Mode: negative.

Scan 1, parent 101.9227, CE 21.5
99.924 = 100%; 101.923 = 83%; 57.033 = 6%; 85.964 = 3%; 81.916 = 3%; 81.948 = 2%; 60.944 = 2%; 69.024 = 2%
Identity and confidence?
Reads as inorganic or metal-containing ion. This scan alone may not settle the call. (p = 0.78) The spectrum may be mixed. RT 1067 s.

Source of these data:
Species: Solanum lycopersicum
Mass spectrometer: Thermo Q Exactive Plus Orbitrap
Method: C30 reversed phase, negative mode
Strain: Moneymaker
Extract: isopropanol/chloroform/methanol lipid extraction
Treatment: hypoxia (48 h waterlogging)
Material: roots
Sample: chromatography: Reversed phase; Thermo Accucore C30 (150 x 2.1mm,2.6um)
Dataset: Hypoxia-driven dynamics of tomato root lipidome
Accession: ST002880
